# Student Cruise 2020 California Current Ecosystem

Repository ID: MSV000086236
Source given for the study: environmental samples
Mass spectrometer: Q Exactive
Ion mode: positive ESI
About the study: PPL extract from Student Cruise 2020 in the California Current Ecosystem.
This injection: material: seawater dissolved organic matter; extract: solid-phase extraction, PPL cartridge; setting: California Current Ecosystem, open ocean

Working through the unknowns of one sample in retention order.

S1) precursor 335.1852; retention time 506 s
(335.1845,999) (precursor)
(303.1585,742)
(316.7286,492)
(317.1748,472) (C19H25O4+ (H2O lost))
(121.0649,468) (C8H9O+)
(316.2263,300)
(271.1694,262) (C18H23O2+ (CH2O2 + H2O lost))
(159.1170,260) (C12H15+)
(119.0857,259) (C9H11+)
(299.1641,244) (C19H23O3+ (2 H2O lost))
(145.1010,242) (C11H13+)
(93.0702,235) (C7H9+)
(133.1012,229) (C10H13+)
(157.1011,224) (C12H13+)
(275.1609,217)
(289.1800,212) (C18H25O3+ (CH2O2 lost))
(121.1014,207) (C9H13+)
(257.1539,205) (C17H21O2+ (C2H6O3 lost))
(107.0858,199) (C8H11+)
(109.1016,193) (C8H13+)
(275.1332,186)
(81.0705,185) (C6H9+)
Result: Composition C19H27O5+; not identified further.

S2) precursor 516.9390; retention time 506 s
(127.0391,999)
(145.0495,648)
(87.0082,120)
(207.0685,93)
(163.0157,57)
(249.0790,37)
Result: By mass alone: 127.0391 C6H7O3+, 87.0082 C3H3O3+.

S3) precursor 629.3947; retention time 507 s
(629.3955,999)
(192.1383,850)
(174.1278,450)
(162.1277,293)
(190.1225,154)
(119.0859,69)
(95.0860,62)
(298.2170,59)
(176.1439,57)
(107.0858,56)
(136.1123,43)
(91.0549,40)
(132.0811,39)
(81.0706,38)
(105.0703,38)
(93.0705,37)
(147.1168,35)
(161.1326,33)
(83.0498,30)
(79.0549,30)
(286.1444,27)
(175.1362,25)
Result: By mass alone: 174.1278 C12H16N+, 162.1277 C11H16N+, 136.1123 C9H14N+, 119.0859 C9H11+, 107.0858 C8H11+, 95.0860 C7H11+. Candidate ion formulas, none certain: C39H53N2O5+, score 0.40.

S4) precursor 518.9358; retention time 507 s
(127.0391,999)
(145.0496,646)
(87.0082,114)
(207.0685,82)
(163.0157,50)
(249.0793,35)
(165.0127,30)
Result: By mass alone: 127.0391 C6H7O3+, 87.0082 C3H3O3+.

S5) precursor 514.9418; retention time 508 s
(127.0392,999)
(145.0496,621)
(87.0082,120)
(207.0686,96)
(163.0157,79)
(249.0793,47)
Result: By mass alone: 127.0392 C6H7O3+, 87.0082 C3H3O3+.

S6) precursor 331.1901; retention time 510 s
(331.1895,999) (precursor)
(192.1382,583)
(313.1798,415) (C20H25O3+ (H2O lost))
(316.2271,393)
(83.0498,301) (C5H7O+)
(285.1851,218) (C19H25O2+ (CH2O2 lost))
(215.1067,217) (C14H15O2+)
(313.1430,208)
(264.1599,198)
(95.0860,194) (C7H11+)
(183.1168,177) (C14H15+)
(157.1011,173) (C12H13+)
(171.1170,171) (C13H15+)
(119.0856,171) (C9H11+)
(225.1278,169) (C16H17O+)
(271.1680,169)
(173.0959,168) (C12H13O+)
(133.1012,164) (C10H13+)
(285.1487,161) (C18H21O3+ (C2H6O lost))
(161.0961,156) (C11H13O+)
(105.0703,155) (C8H9+)
(93.0703,154) (C7H9+)
Result: Composition C20H27O4+; not identified further.

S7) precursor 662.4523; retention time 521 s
(662.4531,999) (precursor)
(411.3010,261) (C26H39N2O2+)
(429.3111,199) (C26H41N2O3+)
(644.4417,137) (C40H58N3O4+ (H2O lost))
(127.0392,113) (C6H7O3+)
(145.0494,70) (C6H9O4+)
(148.0756,66) (C9H10NO+)
(192.1385,54) (C12H18NO+)
(98.0968,48) (C6H12N+)
(244.2069,45) (C17H26N+)
(119.0862,41) (C9H11+)
(427.2972,40) (C26H39N2O3+)
(393.2918,38) (C26H37N2O+)
(249.0796,34) (C16H11NO2+•)
(409.2870,32) (C26H37N2O2+)
(262.2175,29) (C17H28NO+)
(93.0705,26) (C7H9+)
(107.0860,26) (C8H11+)
(147.1174,26) (C11H15+)
(91.9501,26)
(152.1443,25) (C10H18N+)
(626.4337,24) (C40H56N3O3+ (2 H2O lost))
Result: Tentative composition C40H60N3O5+.

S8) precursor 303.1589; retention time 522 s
(303.1591,999) (precursor)
(242.2385,563)
(285.1489,484) (C18H21O3+ (H2O lost))
(257.1539,332) (C17H21O2+ (CH2O2 lost))
(201.0912,216) (C13H13O2+)
(219.1017,206) (C13H15O3+ (C5H8O lost))
(241.2355,199)
(243.1369,196)
(241.1587,194) (C17H21O+ (CH2O3 lost))
(239.1427,188)
(171.1169,185) (C13H15+)
(197.1325,181) (C15H17+)
(199.1120,179) (C14H15O+)
(157.1015,169) (C12H13+)
(267.1383,160) (C18H19O2+ (2 H2O lost))
(285.1848,158)
(107.0860,145) (C8H11+)
(145.1013,142) (C11H13+)
(173.0956,131)
(201.1272,130) (C14H17O+)
(215.1425,129)
(143.0854,128) (C11H11+)
Result: Composition C18H23O4+; not identified further.

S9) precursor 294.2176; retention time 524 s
(212.1757,999) (C11H22N3O+ (C5H6O lost))
(142.0976,959) (C6H12N3O+)
(83.0498,545) (C5H7O+)
(294.2162,375) (precursor)
(153.1274,84) (C10H17O+)
(231.1379,75)
(277.1469,68)
(83.0861,63) (C6H11+)
(259.1688,63)
(277.1752,59)
(259.1342,52)
(95.0861,52) (C7H11+)
(203.1073,47)
(221.1173,41)
(119.0857,40) (C9H11+)
(276.1662,37)
(161.0961,36)
(135.1171,33)
(107.0857,31)
(145.1012,31)
(217.1228,30)
(105.0703,28)
Result: C16H28N3O2+; most likely C16H27N3O2 as [M+H]+. No structure assigned.

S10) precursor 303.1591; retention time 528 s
(303.1591,999) (precursor)
(242.2385,437)
(285.1490,401) (C18H21O3+ (H2O lost))
(243.1377,349) (C16H19O2+ (C2H4O2 lost))
(257.1534,307) (C17H21O2+ (CH2O2 lost))
(245.1174,234) (C15H17O3+ (C3H6O lost))
(119.0857,200) (C9H11+)
(285.1852,200)
(197.1328,198) (C15H17+)
(157.1014,192) (C12H13+)
(171.1169,190) (C13H15+)
(105.0702,180) (C8H9+)
(145.1011,171) (C11H13+)
(215.1431,168) (C15H19O+ (C3H4O3 lost))
(219.1017,166) (C13H15O3+ (C5H8O lost))
(107.0859,165) (C8H11+)
(239.1425,156)
(225.1275,143) (C16H17O+ (C2H6O3 lost))
(143.0856,136) (C11H11+)
(159.1170,133) (C12H15+)
(173.0960,131) (C12H13O+)
(95.0862,130) (C7H11+)
Result: Composition C18H23O4+; not identified further.

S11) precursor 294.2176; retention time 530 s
(212.1758,999) (C11H22N3O+ (C5H6O lost))
(142.0976,650) (C6H12N3O+)
(83.0497,395) (C5H7O+)
(294.2184,249) (precursor)
(153.1274,53) (C10H17O+)
(83.0861,42) (C6H11+)
(259.1691,38)
(277.1815,34)
(95.0861,30)
(277.1457,27)
(252.1852,27)
(221.1171,23)
(231.1785,23)
(107.0859,22)
(276.1690,21)
(191.1068,21)
Result: C16H28N3O2+; most likely C16H27N3O2 as [M+H]+. No structure assigned.

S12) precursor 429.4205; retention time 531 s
(276.2685,999) (C19H34N+)
(429.4202,597) (precursor)
(208.2061,390) (C14H26N+)
(95.0861,305) (C7H11+)
(81.0705,301) (C6H9+)
(109.1016,263) (C8H13+)
(149.1326,207) (C11H17+)
(140.1435,173) (C9H18N+)
(137.1325,168) (C10H17+)
(138.1278,164) (C9H16N+)
(135.1171,163) (C10H15+)
(107.0860,121) (C8H11+)
(123.1170,115) (C9H15+)
(121.1017,102) (C9H13+)
(84.0815,101) (C5H10N+)
(93.0705,98) (C7H9+)
(154.1590,68) (C10H20N+)
(79.0548,61) (C6H7+)
(411.2952,58)
(119.0862,54) (C9H11+)
(135.0806,52)
(105.0702,47) (C8H9+)
Result: [M+H]+ of C29H52N2; a weak lead is CC(C)=CCNCCCCN(CC=C(C)C)CC1C(C)=CCC2C(C)(C)CCCC12C or something close to it.
Chance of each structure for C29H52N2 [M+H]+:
CC(C)=CCNCCCCN(CC=C(C)C)CC1C(C)=CCC2C(C)(C)CCCC12C (0.19)
CC(C)=CCCC(C)=CCCC(C)=CCNCCCCNCC=C(C)CCC=C(C)C (in silico) (0.10)
not listed (0.71)

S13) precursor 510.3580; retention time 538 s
(182.1541,999) (C11H20NO+)
(510.3585,850) (precursor)
(369.3028,279) (C25H39NO+•)
(195.1619,278)
(222.1853,260) (C14H24NO+)
(208.1698,162) (C13H22NO+)
(180.1384,134) (C11H18NO+)
(368.2948,124) (C25H38NO+)
(236.2010,113) (C15H26NO+)
(262.2168,109) (C17H28NO+)
(354.2791,108) (C24H36NO+)
(194.1537,66) (C12H20NO+)
(167.1304,62)
(178.1591,60) (C12H20N+)
(223.1930,56)
(154.1226,56) (C9H16NO+)
(150.1280,49) (C10H16N+)
(220.1698,46) (C14H22NO+)
(288.2316,46)
(110.0968,45) (C7H12N+)
(95.0496,44) (C6H7O+)
(141.0547,44) (C7H9O3+)
Result: Tentative composition C32H48NO4+.

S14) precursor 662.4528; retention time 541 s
(662.4531,999) (precursor)
(411.3011,216) (C26H39N2O2+)
(429.3113,185) (C26H41N2O3+)
(644.4436,171) (C40H58N3O4+ (H2O lost))
(192.1384,125) (C12H18NO+)
(148.0755,68) (C9H10NO+)
(193.1418,50)
(147.1167,45) (C11H15+)
(244.2066,44) (C17H26N+)
(98.0970,43) (C6H12N+)
(626.4304,37)
(427.2964,36) (C26H39N2O3+)
(119.0861,35) (C9H11+)
(393.2912,33) (C26H37N2O+)
(286.1811,31) (C18H24NO2+)
(409.2859,29) (C26H37N2O2+)
(262.2173,28) (C17H28NO+)
(162.1281,27) (C11H16N+)
(107.0860,26) (C8H11+)
(105.0704,25) (C8H9+)
(121.1016,24) (C9H13+)
(95.0497,23) (C6H7O+)
Result: Tentative composition C40H60N3O5+.

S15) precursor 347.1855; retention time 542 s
(329.2368,999)
(347.1852,900) (precursor)
(329.1744,487) (C20H25O4+ (H2O lost))
(119.0856,390) (C9H11+)
(329.7372,382)
(157.1220,318) (C9H17O2+)
(283.1693,313) (C19H23O2+ (CH2O2 + H2O lost))
(301.1805,313) (C19H25O3+ (CH2O2 lost))
(147.0806,307) (C10H11O+)
(269.1537,292) (C18H21O2+ (C2H6O3 lost))
(107.0860,261) (C8H11+)
(105.0703,258) (C8H9+)
(121.1014,250) (C9H13+)
(171.1168,247) (C13H15+)
(113.0967,244) (C7H13O+)
(311.1639,230) (C20H23O3+ (2 H2O lost))
(95.0860,226) (C7H11+)
(145.1014,220) (C11H13+)
(91.0548,216) (C7H7+)
(109.1014,206) (C8H13+)
(173.0963,202) (C12H13O+)
(287.1647,196) (C18H23O3+ (C2H4O2 lost))
Result: Composition C20H27O5+; not identified further.

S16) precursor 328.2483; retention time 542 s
(158.1177,999) (C8H16NO2+)
(176.1282,418) (C8H18NO3+)
(155.1067,401) (C9H15O2+)
(328.2480,323) (precursor)
(140.1071,315) (C8H14NO+)
(310.2379,127) (C18H32NO3+ (H2O lost))
(113.0964,97) (C7H13O+)
(95.0860,96) (C7H11+)
(97.0653,86) (C6H9O+)
(81.0705,62) (C6H9+)
(123.0805,60) (C8H11O+)
(275.1638,58)
(141.0912,55) (C8H13O2+)
(99.0809,50) (C6H11O+)
(293.1745,46)
(311.1854,40)
(135.1173,36)
(107.0859,35)
(98.0607,34)
(247.1694,32)
(229.1588,31)
(93.0703,30)
Result: [M+H]+ of C18H33NO4; probably CC(C)CC1NC(=O)CCCCCCCC(C)OC(=O)CC1O or a near isomer.

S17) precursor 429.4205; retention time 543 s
(276.2686,999) (C19H34N+)
(429.4203,542) (precursor)
(208.2061,369) (C14H26N+)
(81.0705,245) (C6H9+)
(95.0861,225) (C7H11+)
(109.1016,207) (C8H13+)
(149.1326,204) (C11H17+)
(137.1326,158) (C10H17+)
(138.1278,156) (C9H16N+)
(140.1435,153) (C9H18N+)
(135.1169,135) (C10H15+)
(123.1171,121) (C9H15+)
(84.0814,95) (C5H10N+)
(107.0859,89) (C8H11+)
(121.1015,81) (C9H13+)
(93.0703,69) (C7H9+)
(154.1590,49) (C10H20N+)
(79.0549,44) (C6H7+)
(205.1953,38)
(163.1481,27)
(83.0862,24)
(105.0701,23)
Result: [M+H]+ of C29H52N2; a weak lead is CC(C)=CCNCCCCN(CC=C(C)C)CC1C(C)=CCC2C(C)(C)CCCC12C or something close to it.
Chance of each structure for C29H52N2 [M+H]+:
CC(C)=CCNCCCCN(CC=C(C)C)CC1C(C)=CCC2C(C)(C)CCCC12C (0.19)
CC(C)=CCCC(C)=CCCC(C)=CCNCCCCNCC=C(C)CCC=C(C)C (in silico) (0.10)
not listed (0.71)

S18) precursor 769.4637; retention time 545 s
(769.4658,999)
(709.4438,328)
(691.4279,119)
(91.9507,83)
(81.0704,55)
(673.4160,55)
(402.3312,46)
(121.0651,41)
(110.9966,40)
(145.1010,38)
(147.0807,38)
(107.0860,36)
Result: Losses from the precursor: C2H4O2 to 709.4438. By mass alone: 145.1010 C11H13+, 121.0651 C8H9O+, 107.0860 C8H11+, 81.0704 C6H9+.

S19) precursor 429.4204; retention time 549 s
(276.2686,999) (C19H34N+)
(429.4203,588) (precursor)
(208.2061,371) (C14H26N+)
(81.0705,335) (C6H9+)
(95.0861,294) (C7H11+)
(149.1326,227) (C11H17+)
(109.1015,212) (C8H13+)
(140.1434,173) (C9H18N+)
(137.1326,169) (C10H17+)
(138.1279,167) (C9H16N+)
(135.1171,142) (C10H15+)
(107.0858,118) (C8H11+)
(123.1171,109) (C9H15+)
(121.1014,105) (C9H13+)
(93.0704,90) (C7H9+)
(84.0815,88) (C5H10N+)
(151.0618,80)
(79.0548,68) (C6H7+)
(154.1594,65) (C10H20N+)
(119.0860,48) (C9H11+)
(145.1015,44) (C11H13+)
(83.0861,37)
Result: [M+H]+ of C29H52N2; a weak lead is CC(C)=CCNCCCCN(CC=C(C)C)CC1C(C)=CCC2C(C)(C)CCCC12C or something close to it.
Chance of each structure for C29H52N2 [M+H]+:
CC(C)=CCNCCCCN(CC=C(C)C)CC1C(C)=CCC2C(C)(C)CCCC12C (0.19)
CC(C)=CCCC(C)=CCCC(C)=CCNCCCCNCC=C(C)CCC=C(C)C (in silico) (0.10)
not listed (0.71)

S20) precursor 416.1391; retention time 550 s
(109.0652,999) (C7H9O+)
(126.0916,834) (C7H12NO+)
(81.0705,564) (C6H9+)
(195.0571,229) (C11H12ClO+)
(161.0962,173) (C11H13O+)
(133.1013,165) (C10H13+)
(166.0863,155) (C9H12NO2+)
(159.0805,154) (C11H11O+)
(79.0548,141) (C6H7+)
(305.1301,128) (C18H22ClO2+)
(126.0222,121)
(416.1336,119)
(223.0524,115) (C12H12ClO2+)
(269.1542,104) (C18H21O2+)
(105.0702,98) (C8H9+)
(119.0860,88) (C9H11+)
(131.0857,83) (C10H11+)
(143.0857,83) (C11H11+)
(197.0727,82) (C11H14ClO+)
(93.0705,81) (C7H9+)
(145.1012,70) (C11H13+)
(223.1483,70) (C17H19+)
Result: Tentative composition C20H28Cl2NO4+.

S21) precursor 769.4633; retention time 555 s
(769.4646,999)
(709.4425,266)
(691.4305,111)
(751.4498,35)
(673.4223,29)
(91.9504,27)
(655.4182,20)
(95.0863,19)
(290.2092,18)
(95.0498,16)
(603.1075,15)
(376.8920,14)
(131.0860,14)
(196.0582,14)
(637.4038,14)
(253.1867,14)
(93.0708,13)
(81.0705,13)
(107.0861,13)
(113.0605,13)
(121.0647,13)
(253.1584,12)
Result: Losses from the precursor: C2H4O2 to 709.4425. By mass alone: 131.0860 C10H11+, 95.0863 C7H11+, 95.0498 C6H7O+, 81.0705 C6H9+.

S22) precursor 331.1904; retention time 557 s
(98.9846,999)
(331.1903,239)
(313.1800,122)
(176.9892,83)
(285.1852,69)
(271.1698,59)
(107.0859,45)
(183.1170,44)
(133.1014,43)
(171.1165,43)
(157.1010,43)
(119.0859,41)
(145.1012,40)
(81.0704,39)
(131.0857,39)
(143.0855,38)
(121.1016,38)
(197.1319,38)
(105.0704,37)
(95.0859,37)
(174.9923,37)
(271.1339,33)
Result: Composition C20H27O4+; not identified further. Much of the strong signal is not assigned to this ion.
